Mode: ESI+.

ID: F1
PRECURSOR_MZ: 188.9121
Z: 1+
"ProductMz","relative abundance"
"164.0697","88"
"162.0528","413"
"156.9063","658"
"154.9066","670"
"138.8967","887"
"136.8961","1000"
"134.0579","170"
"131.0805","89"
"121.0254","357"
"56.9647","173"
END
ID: Reads as inorganic or metal-containing ion. Estimated probability 0.80. RT = 338 s

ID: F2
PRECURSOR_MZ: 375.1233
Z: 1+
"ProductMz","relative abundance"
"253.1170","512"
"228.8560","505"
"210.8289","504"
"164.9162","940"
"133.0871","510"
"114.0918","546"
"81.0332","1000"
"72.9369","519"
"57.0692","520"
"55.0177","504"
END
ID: Small ions: 81.0332 C5H5O+, 57.0692 C4H9+, 55.0177 C3H3O+. RT = 347 s

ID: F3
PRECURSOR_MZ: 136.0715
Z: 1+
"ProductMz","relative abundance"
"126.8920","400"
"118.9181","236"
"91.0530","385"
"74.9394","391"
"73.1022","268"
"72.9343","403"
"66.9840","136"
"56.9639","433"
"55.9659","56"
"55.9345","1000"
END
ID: Tentative composition C6H11NNaO+. This ion alone may not settle the call. Some main peaks are unassigned, so the spectrum may be mixed. RT = 353 s

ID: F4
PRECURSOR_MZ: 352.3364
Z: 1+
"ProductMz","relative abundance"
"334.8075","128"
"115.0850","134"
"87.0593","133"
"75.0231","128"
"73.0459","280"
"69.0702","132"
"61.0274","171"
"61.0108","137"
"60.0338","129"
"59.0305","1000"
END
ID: Small ions: 115.0850 C5H11N2O+, 69.0702 C5H9+, 61.0274 C2H5O2+. RT = 367 s

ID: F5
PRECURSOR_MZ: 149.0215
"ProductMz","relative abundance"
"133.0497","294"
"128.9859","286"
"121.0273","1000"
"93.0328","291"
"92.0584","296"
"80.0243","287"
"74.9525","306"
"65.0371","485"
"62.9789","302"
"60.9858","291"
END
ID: Tentative composition C8H5O3+. Some main peaks are unassigned, so the spectrum may be mixed. RT = 371 s

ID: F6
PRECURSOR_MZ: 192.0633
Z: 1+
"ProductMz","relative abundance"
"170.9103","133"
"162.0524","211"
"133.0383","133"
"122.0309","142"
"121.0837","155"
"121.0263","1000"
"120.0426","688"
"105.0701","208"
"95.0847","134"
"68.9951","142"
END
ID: Tentative composition C10H10NO3+. This scan alone may not settle the call. Some main peaks are unassigned, so the spectrum may be mixed. RT = 399 s

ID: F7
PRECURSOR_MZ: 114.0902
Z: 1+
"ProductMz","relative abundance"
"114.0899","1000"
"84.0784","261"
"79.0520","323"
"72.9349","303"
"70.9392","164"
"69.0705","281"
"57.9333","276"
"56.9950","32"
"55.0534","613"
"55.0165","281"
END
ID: The ion is C6H12NO+. This scan alone may not settle the call. RT = 412 s

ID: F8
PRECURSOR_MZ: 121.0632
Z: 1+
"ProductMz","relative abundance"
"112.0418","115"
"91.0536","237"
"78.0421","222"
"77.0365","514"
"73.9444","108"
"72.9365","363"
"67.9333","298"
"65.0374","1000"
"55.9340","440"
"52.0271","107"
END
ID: Tentative composition C8H9O+. This scan alone may not settle the call. Some main peaks are unassigned, so the spectrum may be mixed. RT = 414 s

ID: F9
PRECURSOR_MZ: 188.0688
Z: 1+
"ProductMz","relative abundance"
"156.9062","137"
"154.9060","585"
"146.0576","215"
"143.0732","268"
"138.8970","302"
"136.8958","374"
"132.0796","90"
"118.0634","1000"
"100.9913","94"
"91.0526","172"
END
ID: The ion is C11H10NO2+. Some main peaks are unassigned, so the spectrum may be mixed. RT = 419 s

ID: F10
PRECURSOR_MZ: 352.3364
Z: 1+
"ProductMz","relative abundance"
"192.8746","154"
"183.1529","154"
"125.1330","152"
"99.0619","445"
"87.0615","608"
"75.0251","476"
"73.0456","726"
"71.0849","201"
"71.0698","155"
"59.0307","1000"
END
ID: Small ions: 71.0849 C5H11+. RT = 449 s

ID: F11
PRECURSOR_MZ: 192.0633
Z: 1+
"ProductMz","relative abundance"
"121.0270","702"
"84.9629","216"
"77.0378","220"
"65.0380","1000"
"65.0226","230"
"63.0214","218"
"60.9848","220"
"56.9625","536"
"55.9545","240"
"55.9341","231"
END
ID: Tentative composition C10H10NO3+. This scan alone may not settle the call. RT = 451 s

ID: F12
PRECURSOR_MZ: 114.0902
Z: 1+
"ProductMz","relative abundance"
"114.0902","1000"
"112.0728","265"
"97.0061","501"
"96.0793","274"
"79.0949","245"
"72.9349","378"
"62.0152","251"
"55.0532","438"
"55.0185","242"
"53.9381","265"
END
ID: Ion C6H12NO+, likely [M+H]+ of C6H11NO; structure open. RT = 454 s

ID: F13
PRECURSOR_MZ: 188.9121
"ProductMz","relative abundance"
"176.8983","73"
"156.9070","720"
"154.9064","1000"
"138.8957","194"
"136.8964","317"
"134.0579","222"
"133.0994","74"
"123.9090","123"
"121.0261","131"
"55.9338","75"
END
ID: Reads as inorganic or metal-containing ion. Estimated probability 0.80. RT = 457 s

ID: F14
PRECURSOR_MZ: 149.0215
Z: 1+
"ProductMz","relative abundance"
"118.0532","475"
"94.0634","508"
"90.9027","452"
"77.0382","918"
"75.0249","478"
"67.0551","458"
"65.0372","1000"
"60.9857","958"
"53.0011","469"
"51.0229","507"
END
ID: Tentative composition C8H5O3+. This scan alone may not settle the call. Some main peaks are unassigned, so the spectrum may be mixed. RT = 479 s

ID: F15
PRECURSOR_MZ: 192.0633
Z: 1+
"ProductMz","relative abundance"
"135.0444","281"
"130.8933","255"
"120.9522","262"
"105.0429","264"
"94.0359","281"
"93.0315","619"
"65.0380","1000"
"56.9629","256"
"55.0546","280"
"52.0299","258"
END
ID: Tentative composition C10H10NO3+. RT = 503 s

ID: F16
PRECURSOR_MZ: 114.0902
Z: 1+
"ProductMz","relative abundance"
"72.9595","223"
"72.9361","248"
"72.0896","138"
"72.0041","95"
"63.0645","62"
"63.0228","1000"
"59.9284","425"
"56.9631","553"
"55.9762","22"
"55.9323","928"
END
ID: The ion is C6H12NO+. This scan alone may not settle the call. Some main peaks are unassigned, so the spectrum may be mixed. RT = 506 s

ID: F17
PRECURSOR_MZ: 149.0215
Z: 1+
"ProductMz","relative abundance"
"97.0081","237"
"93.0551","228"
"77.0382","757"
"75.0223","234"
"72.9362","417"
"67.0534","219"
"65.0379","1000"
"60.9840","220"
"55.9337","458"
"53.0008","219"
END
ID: Tentative composition C8H5O3+. This scan alone may not settle the call. Estimated probability 0.89. RT = 522 s.
Annotated peaks: 53.0008 C3HO+ (C5H4O2 lost); 65.0379 C5H5+ (C3O3 lost); 77.0382 C6H5+ (C2O3 lost)

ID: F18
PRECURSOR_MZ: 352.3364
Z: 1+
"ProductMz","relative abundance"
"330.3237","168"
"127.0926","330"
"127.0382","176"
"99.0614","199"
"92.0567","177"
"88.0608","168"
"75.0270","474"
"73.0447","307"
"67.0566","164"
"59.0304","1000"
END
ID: Small ions: 127.0382 C6H7O3+. RT = 539 s

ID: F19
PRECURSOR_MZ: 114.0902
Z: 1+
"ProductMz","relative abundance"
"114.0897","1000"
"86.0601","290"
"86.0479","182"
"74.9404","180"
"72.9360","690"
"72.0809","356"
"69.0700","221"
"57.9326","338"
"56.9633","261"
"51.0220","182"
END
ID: Ion C6H12NO+, likely [M+H]+ of C6H11NO; structure open. Some main peaks are unassigned, so the spectrum may be mixed. RT = 549 s

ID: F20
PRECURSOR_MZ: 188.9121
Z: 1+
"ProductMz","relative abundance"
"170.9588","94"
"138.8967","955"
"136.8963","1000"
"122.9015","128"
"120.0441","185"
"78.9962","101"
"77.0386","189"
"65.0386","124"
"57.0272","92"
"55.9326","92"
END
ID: Reads as inorganic or metal-containing ion. Estimated probability 0.80. RT = 561 s

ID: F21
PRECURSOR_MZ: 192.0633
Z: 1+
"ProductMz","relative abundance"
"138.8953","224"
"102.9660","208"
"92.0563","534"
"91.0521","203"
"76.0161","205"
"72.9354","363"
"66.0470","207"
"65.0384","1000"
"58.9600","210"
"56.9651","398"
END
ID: Tentative composition C10H10NO3+. This scan alone may not settle the call. Some main peaks are unassigned, so the spectrum may be mixed. RT = 567 s

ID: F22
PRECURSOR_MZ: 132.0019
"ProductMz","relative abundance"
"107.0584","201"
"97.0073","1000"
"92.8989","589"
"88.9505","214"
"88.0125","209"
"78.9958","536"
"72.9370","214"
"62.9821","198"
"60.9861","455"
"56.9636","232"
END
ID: Reads as inorganic or metal-containing ion. This scan alone may not settle the call. Estimated probability 0.76. RT = 572 s

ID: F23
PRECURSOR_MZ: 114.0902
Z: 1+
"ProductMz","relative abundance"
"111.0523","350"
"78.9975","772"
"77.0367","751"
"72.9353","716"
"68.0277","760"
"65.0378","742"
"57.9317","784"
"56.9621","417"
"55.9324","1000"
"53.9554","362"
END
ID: Tentative composition C6H12NO+. Some main peaks are unassigned, so the spectrum may be mixed. RT = 602 s

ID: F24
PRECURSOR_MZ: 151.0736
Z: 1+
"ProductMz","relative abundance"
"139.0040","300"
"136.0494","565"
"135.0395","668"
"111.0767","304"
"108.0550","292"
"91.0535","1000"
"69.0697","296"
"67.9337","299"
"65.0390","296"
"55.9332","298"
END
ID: [M+H]+ of C9H10O2; best candidate, uncertain: 2-Methoxy-4-vinylphenol, C=Cc1ccc(O)c(OC)c1. Some main peaks are unassigned, so the spectrum may be mixed. RT = 619 s

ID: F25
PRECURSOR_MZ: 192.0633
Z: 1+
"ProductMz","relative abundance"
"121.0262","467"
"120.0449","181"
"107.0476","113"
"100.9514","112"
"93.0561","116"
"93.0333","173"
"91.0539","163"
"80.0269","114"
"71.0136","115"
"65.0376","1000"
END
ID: Ion C10H10NO3+, likely [M+H]+ of C10H9NO3; structure open. Estimated probability 0.80. RT = 627 s.
Annotated peaks: 65.0376 C5H5+; 91.0539 C7H7+; 93.0333 C6H5O+ (C4H5NO2 lost); 93.0561 C6H7N+•; 107.0476 C7H7O+ (C3H3NO2 lost)

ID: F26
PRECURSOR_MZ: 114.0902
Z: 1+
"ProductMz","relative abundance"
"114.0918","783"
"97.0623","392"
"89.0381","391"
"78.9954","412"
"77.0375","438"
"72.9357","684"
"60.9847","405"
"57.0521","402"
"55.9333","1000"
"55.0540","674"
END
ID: The ion is C6H12NO+. Some main peaks are unassigned, so the spectrum may be mixed. RT = 643 s

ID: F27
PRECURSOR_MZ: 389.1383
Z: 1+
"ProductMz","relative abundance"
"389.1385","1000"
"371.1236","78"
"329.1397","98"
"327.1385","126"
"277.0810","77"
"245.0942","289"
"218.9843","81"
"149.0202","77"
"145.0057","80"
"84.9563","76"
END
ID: Tentative composition C15H26NaO10+. This scan alone may not settle the call. RT = 683 s

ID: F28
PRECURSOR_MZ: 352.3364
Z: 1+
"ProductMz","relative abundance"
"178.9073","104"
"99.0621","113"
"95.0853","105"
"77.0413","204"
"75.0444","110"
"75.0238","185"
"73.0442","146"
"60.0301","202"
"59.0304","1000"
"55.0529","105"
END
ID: Small ions: 95.0853 C7H11+, 75.0444 C3H7O2+, 55.0529 C4H7+. RT = 693 s

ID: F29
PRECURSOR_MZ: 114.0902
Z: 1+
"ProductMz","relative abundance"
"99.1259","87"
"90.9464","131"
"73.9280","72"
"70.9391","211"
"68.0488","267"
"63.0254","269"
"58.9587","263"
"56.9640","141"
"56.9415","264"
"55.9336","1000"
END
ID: Tentative composition C6H12NO+. Some main peaks are unassigned, so the spectrum may be mixed. RT = 701 s

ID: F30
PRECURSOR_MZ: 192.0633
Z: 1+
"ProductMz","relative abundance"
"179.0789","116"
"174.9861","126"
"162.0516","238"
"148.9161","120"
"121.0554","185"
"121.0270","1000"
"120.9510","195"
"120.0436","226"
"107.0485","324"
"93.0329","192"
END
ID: Tentative composition C10H10NO3+. Estimated probability 0.59. RT = 715 s.
Annotated peaks: 93.0329 C6H5O+ (C4H5NO2 lost); 107.0485 C7H7O+ (C3H3NO2 lost); 120.0436 C7H6NO+ (C3H4O2 lost); 121.0270 C7H5O2+ (C3H5NO lost)

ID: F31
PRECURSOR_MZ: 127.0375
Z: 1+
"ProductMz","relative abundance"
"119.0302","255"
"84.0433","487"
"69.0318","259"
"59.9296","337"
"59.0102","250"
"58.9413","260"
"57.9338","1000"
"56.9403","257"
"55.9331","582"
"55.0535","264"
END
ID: Small ions: 55.0535 C4H7+. RT = 722 s

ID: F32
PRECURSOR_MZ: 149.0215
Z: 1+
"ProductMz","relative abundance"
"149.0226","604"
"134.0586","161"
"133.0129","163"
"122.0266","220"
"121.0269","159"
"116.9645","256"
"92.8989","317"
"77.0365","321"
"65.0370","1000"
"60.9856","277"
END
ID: Tentative composition C8H5O3+. This scan alone may not settle the call. Some main peaks are unassigned, so the spectrum may be mixed. RT = 744 s

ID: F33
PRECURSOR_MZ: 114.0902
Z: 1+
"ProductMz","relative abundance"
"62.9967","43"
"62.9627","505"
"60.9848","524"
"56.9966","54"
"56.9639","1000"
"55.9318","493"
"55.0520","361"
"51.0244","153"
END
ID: Reads as inorganic or metal-containing ion. Estimated probability 0.80. RT = 749 s

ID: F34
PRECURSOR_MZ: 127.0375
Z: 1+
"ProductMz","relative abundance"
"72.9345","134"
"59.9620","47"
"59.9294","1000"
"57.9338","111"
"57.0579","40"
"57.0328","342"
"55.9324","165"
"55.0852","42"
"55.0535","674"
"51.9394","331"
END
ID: Tentative composition C6H7O3+. This scan alone may not settle the call. Some main peaks are unassigned, so the spectrum may be mixed. RT = 751 s

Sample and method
Species: Brachypodium distachyon
MS platform: 6520 Quadrupole Time-of-Flight LC/MS
Preparation in this study: Nutrient solution centrifuged, 1.6 mL dried and redissolved in 100 uL water; 20 uL injected on C18 (Hypersil Gold AQ) column, water/acetonitrile formic acid gradient, Agilent 6520 qTOF, positive mode, m/z 100-1500.
Study design: Brachypodium distachyon was grown semihydroponically with or without Pseudomonas fluorescens SBW25 and with or without iron in the watering solution. The growth solution (exometabolome) was analysed to see how iron deprivation and the bacterium change exuded metabolites such as phytosiderophores.
Sample: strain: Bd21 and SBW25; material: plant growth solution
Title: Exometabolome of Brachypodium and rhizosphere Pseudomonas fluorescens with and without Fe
